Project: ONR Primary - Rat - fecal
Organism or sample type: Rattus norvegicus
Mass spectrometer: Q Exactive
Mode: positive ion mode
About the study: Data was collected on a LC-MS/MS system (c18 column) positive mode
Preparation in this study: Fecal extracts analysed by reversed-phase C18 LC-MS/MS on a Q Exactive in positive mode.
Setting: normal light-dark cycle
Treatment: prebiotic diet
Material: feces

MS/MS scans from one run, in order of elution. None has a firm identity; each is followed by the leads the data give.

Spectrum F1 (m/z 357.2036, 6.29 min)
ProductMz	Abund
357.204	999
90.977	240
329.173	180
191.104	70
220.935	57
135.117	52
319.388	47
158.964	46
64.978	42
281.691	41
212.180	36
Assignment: Mass differences fit C2H4 to 329.173. Best ion formula, uncertain: C20H30NaO4+. This scan alone may not settle the call.

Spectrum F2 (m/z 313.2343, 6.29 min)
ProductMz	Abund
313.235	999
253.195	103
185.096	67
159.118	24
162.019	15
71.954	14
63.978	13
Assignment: Ion formula C16H34NaO4+; adduct and structure open. Another ion of the same compound would help confirm this.

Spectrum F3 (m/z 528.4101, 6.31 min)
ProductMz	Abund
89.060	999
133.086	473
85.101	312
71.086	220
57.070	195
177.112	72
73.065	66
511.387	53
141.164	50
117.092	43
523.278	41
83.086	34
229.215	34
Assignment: Fragments: 133.086 C6H13O3+, 89.060 C4H9O2+, 85.101 C6H13+. Likely CCCCCCCCCCOCCOCCOCCOCCOCCOCCOCCOCCO or a close isomer (C26H54O9, [M+NH4]+). Likely class: Organooxygen compounds.
Chance of each structure for C26H54O9 [M+NH4]+: CCCCCCCCCCOCCOCCOCCOCCOCCOCCOCCOCCO (0.71); not listed (0.29)

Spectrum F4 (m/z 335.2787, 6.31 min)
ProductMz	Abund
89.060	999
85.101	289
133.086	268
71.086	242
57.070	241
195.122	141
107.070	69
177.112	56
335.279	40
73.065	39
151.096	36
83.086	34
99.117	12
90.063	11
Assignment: Assigned ions: 195.122 C8H19O5+, 85.101 C6H13+, 71.086 C5H11+, 57.070 C4H9+. [M+H]+ of C18H38O5; a weak lead is 2-[2-[2-(2-decoxyethoxy)ethoxy]ethoxy]ethanol, CCCCCCCCCCOCCOCCOCCOCCO or something close to it. Likely class: Organooxygen compounds.
Chance of each structure for C18H38O5 [M+H]+: 2-[2-[2-(2-decoxyethoxy)ethoxy]ethoxy]ethanol, CCCCCCCCCCOCCOCCOCCOCCO (0.70); not listed (0.30)

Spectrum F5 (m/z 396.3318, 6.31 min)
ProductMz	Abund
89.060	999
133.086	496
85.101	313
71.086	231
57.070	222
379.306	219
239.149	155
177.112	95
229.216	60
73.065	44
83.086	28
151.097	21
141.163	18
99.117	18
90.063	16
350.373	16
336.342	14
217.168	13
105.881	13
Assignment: Mass differences fit NH3 to 379.306. Assigned ions: 133.086 C6H13O3+, 89.060 C4H9O2+. [M+NH4]+ of C20H42O6; a weak lead is 2-[2-[2-[2-(2-decoxyethoxy)ethoxy]ethoxy]ethoxy]ethanol, CCCCCCCCCCOCCOCCOCCOCCOCCO or something close to it. Likely class: Organooxygen compounds.
Chance of each structure for C20H42O6 [M+NH4]+: 2-[2-[2-[2-(2-decoxyethoxy)ethoxy]ethoxy]ethoxy]ethanol, CCCCCCCCCCOCCOCCOCCOCCOCCO (0.53); CCCCC(C)CCCCOCCOCCOCCOCCOCCO (0.06); CCCCCCC(C)CCOCCOCCOCCOCCOCCO (0.05); CC(C)CCCCCCCOCCOCCOCCOCCOCCO (0.04); CCCCCC(C)CCCOCCOCCOCCOCCOCCO (0.04); not listed (0.28)

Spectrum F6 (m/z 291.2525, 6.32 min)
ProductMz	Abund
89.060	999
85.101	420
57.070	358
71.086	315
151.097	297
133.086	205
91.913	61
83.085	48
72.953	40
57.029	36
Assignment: Peaks explained: 151.097 C6H15O4+, 85.101 C6H13+, 71.086 C5H11+, 57.070 C4H9+. Likely 2-[2-(2-decoxyethoxy)ethoxy]ethanol, CCCCCCCCCCOCCOCCOCCO or a close isomer (C16H34O4, [M+H]+). Likely class: Organooxygen compounds.
Chance of each structure for C16H34O4 [M+H]+: 2-[2-(2-decoxyethoxy)ethoxy]ethanol, CCCCCCCCCCOCCOCCOCCO (0.73); not listed (0.27)

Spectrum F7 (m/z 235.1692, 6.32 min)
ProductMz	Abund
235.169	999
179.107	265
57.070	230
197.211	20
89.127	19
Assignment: Mass differences fit C4H8 to 179.107. Fragments: 179.107 C11H15O2+, 57.070 C4H9+. [M+H]+ of C15H22O2; a weak lead is 3,5-Ditert-butyl-4-hydroxybenzaldehyde, CC(C)(C)c1cc(C=O)cc(C(C)(C)C)c1O or something close to it.
Chance of each structure for C15H22O2 [M+H]+: 3,5-Ditert-butyl-4-hydroxybenzaldehyde, CC(C)(C)c1cc(C=O)cc(C(C)(C)C)c1O (0.48); 3,5-Di-tert-butylsalicylaldehyde, CC(C)(C)c1cc(C=O)c(O)c(C(C)(C)C)c1 (0.08); 6-tert-butyl-2,2-dimethyl-3,4-dihydrochromen-7-ol, CC1(C)CCc2cc(C(C)(C)C)c(O)cc2O1 (0.04); not listed (0.40)

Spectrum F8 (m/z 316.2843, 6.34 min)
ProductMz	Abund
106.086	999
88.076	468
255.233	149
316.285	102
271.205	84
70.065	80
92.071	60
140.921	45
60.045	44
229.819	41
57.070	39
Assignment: Fragment formulas: 106.086 C4H12NO2+, 88.076 C4H10NO+. Likely N,N-bis(2-hydroxyethyl)tetradecanamide, CCCCCCCCCCCCCC(=O)N(CCO)CCO or a close isomer (C18H37NO3, [M+H]+).
Chance of each structure for C18H37NO3 [M+H]+: N,N-bis(2-hydroxyethyl)tetradecanamide, CCCCCCCCCCCCCC(=O)N(CCO)CCO (0.72); not listed (0.28)
